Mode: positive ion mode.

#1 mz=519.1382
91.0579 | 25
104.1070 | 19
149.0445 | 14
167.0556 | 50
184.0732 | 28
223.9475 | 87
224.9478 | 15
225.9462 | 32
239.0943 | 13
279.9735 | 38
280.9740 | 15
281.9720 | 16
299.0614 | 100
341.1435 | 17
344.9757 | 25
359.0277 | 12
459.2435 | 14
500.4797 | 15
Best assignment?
Likely siloxane background ion. A better scan would help confirm this. Eluted at 1581 s.

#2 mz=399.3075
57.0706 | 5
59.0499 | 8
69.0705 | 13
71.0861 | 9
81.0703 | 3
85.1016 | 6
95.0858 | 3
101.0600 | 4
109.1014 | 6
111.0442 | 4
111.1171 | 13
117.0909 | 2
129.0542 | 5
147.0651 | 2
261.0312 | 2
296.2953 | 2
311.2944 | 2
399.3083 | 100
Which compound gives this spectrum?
Fragments with one fitting formula: 117.0909 C6H13O2+, 111.1171 C8H15+, 111.0442 C6H7O2+, 109.1014 C8H13+, 101.0600 C5H9O2+, 95.0858 C7H11+, 85.1016 C6H13+, 81.0703 C6H9+, 71.0861 C5H11+, 69.0705 C5H9+, 57.0706 C4H9+. Eluted at 1556 s.

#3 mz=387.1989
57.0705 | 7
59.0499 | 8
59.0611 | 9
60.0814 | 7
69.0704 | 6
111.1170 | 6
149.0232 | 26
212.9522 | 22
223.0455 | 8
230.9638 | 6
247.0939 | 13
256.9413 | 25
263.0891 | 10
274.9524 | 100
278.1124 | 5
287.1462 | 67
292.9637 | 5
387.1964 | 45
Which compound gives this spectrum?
Fragments with one fitting formula: 111.1170 C8H15+, 69.0704 C5H9+, 60.0814 C3H10N+, 59.0611 C2H7N2+, 57.0705 C4H9+. Eluted at 1583 s.

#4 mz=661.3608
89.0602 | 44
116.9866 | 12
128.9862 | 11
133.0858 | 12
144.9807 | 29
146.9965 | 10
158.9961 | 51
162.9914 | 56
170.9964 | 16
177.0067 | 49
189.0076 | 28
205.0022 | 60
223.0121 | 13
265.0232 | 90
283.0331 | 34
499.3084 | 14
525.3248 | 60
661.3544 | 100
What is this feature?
Neutral losses: C6H10O5 to 499.3084. Fragments with one fitting formula: 89.0602 C4H9O2+. Possible markers: 89.0602 (polyethylene glycol unit). Eluted at 1559 s.

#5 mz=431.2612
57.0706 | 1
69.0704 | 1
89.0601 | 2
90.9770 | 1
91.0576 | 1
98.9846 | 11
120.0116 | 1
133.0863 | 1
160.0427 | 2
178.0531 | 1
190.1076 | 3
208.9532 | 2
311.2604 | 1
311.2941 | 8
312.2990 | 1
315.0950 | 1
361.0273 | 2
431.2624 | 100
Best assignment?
The ion is C20H40NaO8+. Another ion of the same compound would help confirm this. Eluted at 1560 s.

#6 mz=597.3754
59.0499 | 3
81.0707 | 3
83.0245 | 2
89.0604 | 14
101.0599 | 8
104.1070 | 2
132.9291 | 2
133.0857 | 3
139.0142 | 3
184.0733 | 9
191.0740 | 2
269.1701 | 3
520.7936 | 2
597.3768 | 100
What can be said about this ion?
Fragments with one fitting formula: 139.0142 C5H3N2O3+, 104.1070 C5H14NO+, 101.0599 C5H9O2+, 89.0604 C4H9O2+, 83.0245 C3H3N2O+. Possible markers: 104.1070 (choline), 89.0604 (polyethylene glycol unit). Eluted at 1546 s.

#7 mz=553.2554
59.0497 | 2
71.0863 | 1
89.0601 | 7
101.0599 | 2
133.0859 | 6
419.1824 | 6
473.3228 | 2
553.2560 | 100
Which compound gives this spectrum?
Fragments with one fitting formula: 133.0859 C6H13O3+, 101.0599 C5H9O2+, 89.0601 C4H9O2+, 59.0497 C3H7O+. Possible markers: 133.0859 (polyethylene glycol unit), 89.0601 (polyethylene glycol unit). Eluted at 1589 s.

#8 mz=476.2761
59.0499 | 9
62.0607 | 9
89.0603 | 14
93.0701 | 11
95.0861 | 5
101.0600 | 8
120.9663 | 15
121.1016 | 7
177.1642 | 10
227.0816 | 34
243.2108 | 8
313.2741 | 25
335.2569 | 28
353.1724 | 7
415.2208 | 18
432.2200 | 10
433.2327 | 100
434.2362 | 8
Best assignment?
Tentatively the lipid LPE 16:0 (C21H44NO7P, [M+Na]+). Eluted at 1551 s.
Peaks:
  m/z 59.0499 C3H7O+
  m/z 62.0607 C2H8NO+
  m/z 89.0603 C4H9O2+
  m/z 93.0701 C7H9+
  m/z 95.0861 C7H11+
  m/z 101.0600 C5H9O2+
  m/z 121.1016 C9H13+
  m/z 177.1642 C13H21+
  m/z 227.0816 C9H17NaO3P+
  m/z 243.2108 C18H27+
  m/z 313.2741 C19H37O3+ (C2H7NNaO4P lost)
  m/z 335.2569 C19H36NaO3+ (C2H8NO4P lost)
  m/z 353.1724 C15H30O7P+ (C6H14NNa lost)
  m/z 433.2327 C19H39NaO7P+ (C2H5N lost)

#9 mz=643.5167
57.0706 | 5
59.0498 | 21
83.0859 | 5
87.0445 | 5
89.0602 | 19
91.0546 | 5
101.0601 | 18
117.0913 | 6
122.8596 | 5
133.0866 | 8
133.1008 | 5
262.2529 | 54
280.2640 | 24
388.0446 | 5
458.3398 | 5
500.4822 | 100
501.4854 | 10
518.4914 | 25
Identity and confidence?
The ion is C36H72N2O5P+. Class: Sphingolipids. Eluted at 1581 s.
Peaks:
  m/z 57.0706 C4H9+
  m/z 59.0498 C3H7O+
  m/z 83.0859 C6H11+
  m/z 87.0445 C4H7O2+
  m/z 91.0546 C7H7+
  m/z 101.0601 C5H9O2+
  m/z 117.0913 C6H13O2+
  m/z 133.1008 C10H13+
  m/z 262.2529 C18H32N+
  m/z 280.2640 C18H34NO+
  m/z 458.3398 C25H49NO4P+ (C11H23NO lost)

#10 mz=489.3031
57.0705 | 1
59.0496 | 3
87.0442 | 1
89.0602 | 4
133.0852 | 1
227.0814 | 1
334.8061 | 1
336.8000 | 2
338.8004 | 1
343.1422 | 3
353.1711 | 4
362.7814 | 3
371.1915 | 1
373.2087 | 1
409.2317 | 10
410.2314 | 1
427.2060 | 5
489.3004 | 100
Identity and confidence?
Fragments with one fitting formula: 89.0602 C4H9O2+, 87.0442 C4H7O2+, 59.0496 C3H7O+, 57.0705 C4H9+. Possible markers: 89.0602 (polyethylene glycol unit). Eluted at 1577 s.

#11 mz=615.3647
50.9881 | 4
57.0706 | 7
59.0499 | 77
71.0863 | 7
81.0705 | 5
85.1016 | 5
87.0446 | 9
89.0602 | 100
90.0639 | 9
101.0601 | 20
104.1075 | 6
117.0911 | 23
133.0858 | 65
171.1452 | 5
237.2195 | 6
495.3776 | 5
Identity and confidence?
Fragments with one fitting formula: 133.0858 C6H13O3+, 117.0911 C6H13O2+, 104.1075 C5H14NO+, 101.0601 C5H9O2+, 89.0602 C4H9O2+, 87.0446 C4H7O2+, 85.1016 C6H13+, 81.0705 C6H9+. Possible markers: 133.0858 (polyethylene glycol unit), 89.0602 (polyethylene glycol unit). Eluted at 1559 s.

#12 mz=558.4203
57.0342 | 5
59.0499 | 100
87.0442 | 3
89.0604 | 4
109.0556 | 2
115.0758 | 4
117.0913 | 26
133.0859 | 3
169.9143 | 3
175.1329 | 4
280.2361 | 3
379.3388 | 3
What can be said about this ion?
[M+NH4]+ of C27H56O10; best candidate, uncertain: PPG (9), CC(O)COC(C)COC(C)COC(C)COC(C)COC(C)COC(C)COC(C)COC(C)CO. Class: Organooxygen compounds. Eluted at 1556 s.
Peaks:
  m/z 57.0342 C3H5O+
  m/z 59.0499 C3H7O+
  m/z 89.0604 C4H9O2+
  m/z 115.0758 C6H11O2+
  m/z 117.0913 C6H13O2+
Candidates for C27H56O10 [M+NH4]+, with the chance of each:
  PPG (9), CC(O)COC(C)COC(C)COC(C)COC(C)COC(C)COC(C)COC(C)COC(C)CO 58%
  something else 42%

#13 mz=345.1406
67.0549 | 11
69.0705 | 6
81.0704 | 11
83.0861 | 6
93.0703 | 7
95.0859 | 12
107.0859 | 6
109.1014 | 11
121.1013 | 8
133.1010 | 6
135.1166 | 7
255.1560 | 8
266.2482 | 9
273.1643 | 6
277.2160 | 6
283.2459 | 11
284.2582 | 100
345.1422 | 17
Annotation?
Fragments with one fitting formula: 121.1013 C9H13+, 109.1014 C8H13+, 107.0859 C8H11+, 95.0859 C7H11+, 93.0703 C7H9+, 83.0861 C6H11+, 81.0704 C6H9+, 69.0705 C5H9+, 67.0549 C5H7+. Eluted at 1563 s.

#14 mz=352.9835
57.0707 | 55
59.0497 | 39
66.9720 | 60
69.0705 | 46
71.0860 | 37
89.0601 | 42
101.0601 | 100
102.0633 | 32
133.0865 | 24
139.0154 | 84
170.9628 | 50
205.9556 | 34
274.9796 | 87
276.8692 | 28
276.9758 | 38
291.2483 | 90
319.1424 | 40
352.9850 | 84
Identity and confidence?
Fragments with one fitting formula: 133.0865 C6H13O3+, 101.0601 C5H9O2+, 89.0601 C4H9O2+, 71.0860 C5H11+, 69.0705 C5H9+, 59.0497 C3H7O+. Possible markers: 133.0865 (polyethylene glycol unit), 89.0601 (polyethylene glycol unit). Eluted at 1582 s.

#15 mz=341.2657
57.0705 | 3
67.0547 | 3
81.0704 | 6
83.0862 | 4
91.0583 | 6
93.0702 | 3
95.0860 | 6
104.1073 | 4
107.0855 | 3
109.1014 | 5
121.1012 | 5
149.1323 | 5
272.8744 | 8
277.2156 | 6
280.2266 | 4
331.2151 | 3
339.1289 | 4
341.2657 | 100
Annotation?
Ion formula probably C18H38NaO4+. Eluted at 1553 s.
Peaks:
  m/z 57.0705 C4H9+
  m/z 67.0547 C5H7+
  m/z 81.0704 C6H9+
  m/z 83.0862 C6H11+
  m/z 93.0702 C7H9+
  m/z 95.0860 C7H11+
  m/z 107.0855 C8H11+
  m/z 109.1014 C8H13+
  m/z 121.1012 C9H13+
  m/z 149.1323 C11H17+ (C7H21NaO4 lost)
  m/z 341.2657 precursor

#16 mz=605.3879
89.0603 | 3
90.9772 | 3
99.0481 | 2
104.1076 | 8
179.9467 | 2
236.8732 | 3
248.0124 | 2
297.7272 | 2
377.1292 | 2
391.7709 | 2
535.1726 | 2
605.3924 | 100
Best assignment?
Fragments with one fitting formula: 104.1076 C5H14NO+, 89.0603 C4H9O2+. Possible markers: 104.1076 (choline), 89.0603 (polyethylene glycol unit). Eluted at 1574 s.

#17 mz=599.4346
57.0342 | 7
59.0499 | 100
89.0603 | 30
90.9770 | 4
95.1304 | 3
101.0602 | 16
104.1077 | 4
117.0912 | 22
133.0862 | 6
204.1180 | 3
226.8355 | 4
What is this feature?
Tentatively CC(O)COC(C)COC(C)COC(C)COC(C)COCC(C)OCC(C)OCC(C)OCC(C)OCC(C)O or a related isomer (C30H62O11, [M+H]+). Class: Organooxygen compounds. Eluted at 1549 s.
Peaks:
  m/z 57.0342 C3H5O+
  m/z 59.0499 C3H7O+
  m/z 89.0603 C4H9O2+
  m/z 101.0602 C5H9O2+
  m/z 117.0912 C6H13O2+
  m/z 133.0862 C6H13O3+
Candidates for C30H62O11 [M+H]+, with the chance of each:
  PPG (10), CC(O)COC(C)COC(C)COC(C)COC(C)COC(C)COC(C)COC(C)COC(C)COC(C)CO 30%
  CC(O)COC(C)COC(C)COC(C)COC(C)COCC(C)OCC(C)OCC(C)OCC(C)OCC(C)O 13%
  something else 57%

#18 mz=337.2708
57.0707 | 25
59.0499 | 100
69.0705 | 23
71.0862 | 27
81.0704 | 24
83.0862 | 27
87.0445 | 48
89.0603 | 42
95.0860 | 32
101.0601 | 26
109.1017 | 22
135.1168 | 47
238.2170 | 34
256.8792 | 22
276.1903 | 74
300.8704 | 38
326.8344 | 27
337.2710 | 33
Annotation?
Fragments with one fitting formula: 135.1168 C10H15+, 109.1017 C8H13+, 101.0601 C5H9O2+, 95.0860 C7H11+, 89.0603 C4H9O2+, 87.0445 C4H7O2+, 83.0862 C6H11+, 81.0704 C6H9+, 71.0862 C5H11+, 69.0705 C5H9+. Possible markers: 89.0603 (polyethylene glycol unit). Eluted at 1579 s.

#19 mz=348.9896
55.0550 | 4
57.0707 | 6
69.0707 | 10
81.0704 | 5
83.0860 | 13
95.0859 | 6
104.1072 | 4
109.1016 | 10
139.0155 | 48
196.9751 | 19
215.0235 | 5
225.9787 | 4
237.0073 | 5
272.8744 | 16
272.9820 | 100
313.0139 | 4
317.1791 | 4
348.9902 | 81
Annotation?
[M+Na]+ of C9H18Cl3O4P; probably Tris(1-chloro-2-propyl)phosphate, CC(CCl)OP(=O)(OC(C)CCl)OC(C)CCl or a near isomer. Class: Organic phosphoric acids and derivatives. Eluted at 1565 s.
Peaks:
  m/z 55.0550 C4H7+
  m/z 57.0707 C4H9+
  m/z 69.0707 C5H9+
  m/z 81.0704 C6H9+
  m/z 83.0860 C6H11+
  m/z 95.0859 C7H11+
  m/z 109.1016 C8H13+
  m/z 272.9820 C6H13Cl2NaO4P+ (C3H5Cl lost)
  m/z 348.9902 precursor
Candidates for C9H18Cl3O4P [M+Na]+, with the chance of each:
  Tris(1-chloro-2-propyl)phosphate, CC(CCl)OP(=O)(OC(C)CCl)OC(C)CCl 25%
  bis(1-chloropropan-2-yl) 2-chloropropyl phosphate, CC(Cl)COP(=O)(OC(C)CCl)OC(C)CCl 6%
  Tris(2-chloropropyl) phosphate, CC(Cl)COP(=O)(OCC(C)Cl)OCC(C)Cl 6%
  Tris(3-chloropropyl) phosphate, O=P(OCCCCl)(OCCCCl)OCCCCl 5%
  something else 58%

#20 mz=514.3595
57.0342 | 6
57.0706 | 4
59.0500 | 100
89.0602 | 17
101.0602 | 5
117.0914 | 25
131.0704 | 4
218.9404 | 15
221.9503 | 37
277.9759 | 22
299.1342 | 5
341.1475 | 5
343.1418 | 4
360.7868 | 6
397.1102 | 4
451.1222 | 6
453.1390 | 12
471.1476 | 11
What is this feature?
Fragments with one fitting formula: 117.0914 C6H13O2+, 101.0602 C5H9O2+, 89.0602 C4H9O2+. Possible markers: 89.0602 (polyethylene glycol unit). Eluted at 1585 s.

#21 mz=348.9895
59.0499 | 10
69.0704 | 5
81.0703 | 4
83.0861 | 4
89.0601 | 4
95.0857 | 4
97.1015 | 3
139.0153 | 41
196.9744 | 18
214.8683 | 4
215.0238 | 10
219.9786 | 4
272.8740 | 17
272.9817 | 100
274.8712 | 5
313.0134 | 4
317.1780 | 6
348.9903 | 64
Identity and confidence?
The ion is C9H18Cl3NaO4P+. Eluted at 1586 s.

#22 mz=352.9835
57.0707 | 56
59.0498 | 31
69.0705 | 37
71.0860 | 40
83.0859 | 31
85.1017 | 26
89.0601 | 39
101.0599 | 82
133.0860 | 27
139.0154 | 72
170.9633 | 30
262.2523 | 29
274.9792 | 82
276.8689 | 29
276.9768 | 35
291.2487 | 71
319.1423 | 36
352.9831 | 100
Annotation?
Fragments with one fitting formula: 133.0860 C6H13O3+, 101.0599 C5H9O2+, 89.0601 C4H9O2+, 85.1017 C6H13+, 83.0859 C6H11+, 71.0860 C5H11+, 69.0705 C5H9+, 59.0498 C3H7O+. Possible markers: 133.0860 (polyethylene glycol unit), 89.0601 (polyethylene glycol unit). Eluted at 1547 s.

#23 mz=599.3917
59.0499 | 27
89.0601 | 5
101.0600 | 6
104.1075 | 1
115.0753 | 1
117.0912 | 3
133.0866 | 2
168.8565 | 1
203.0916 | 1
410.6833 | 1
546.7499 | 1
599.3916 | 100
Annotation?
Fragments with one fitting formula: 133.0866 C6H13O3+, 117.0912 C6H13O2+, 101.0600 C5H9O2+, 89.0601 C4H9O2+. Possible markers: 89.0601 (polyethylene glycol unit). Eluted at 1551 s.

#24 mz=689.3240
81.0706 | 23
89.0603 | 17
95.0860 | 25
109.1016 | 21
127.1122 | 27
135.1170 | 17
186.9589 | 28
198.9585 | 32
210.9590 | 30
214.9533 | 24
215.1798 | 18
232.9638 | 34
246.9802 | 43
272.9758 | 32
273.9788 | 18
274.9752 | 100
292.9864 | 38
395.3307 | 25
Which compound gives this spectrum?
Fragments with one fitting formula: 135.1170 C10H15+, 127.1122 C8H15O+, 109.1016 C8H13+, 95.0860 C7H11+, 89.0603 C4H9O2+, 81.0706 C6H9+. Possible markers: 89.0603 (polyethylene glycol unit). Eluted at 1556 s.

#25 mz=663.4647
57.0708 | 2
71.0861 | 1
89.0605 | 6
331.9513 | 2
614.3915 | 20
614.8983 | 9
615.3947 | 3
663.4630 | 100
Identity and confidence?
Fragments with one fitting formula: 89.0605 C4H9O2+, 71.0861 C5H11+. Possible markers: 89.0605 (polyethylene glycol unit). Eluted at 1550 s.

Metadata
Source: Bathymodiolus brooksi
MS platform: Q Exactive
Study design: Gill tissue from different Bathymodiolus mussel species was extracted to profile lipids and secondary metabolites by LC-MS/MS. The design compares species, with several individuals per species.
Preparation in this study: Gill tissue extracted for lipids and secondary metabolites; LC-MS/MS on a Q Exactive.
Material: gill tissue
Title: Bathymodiolus comp
MassIVE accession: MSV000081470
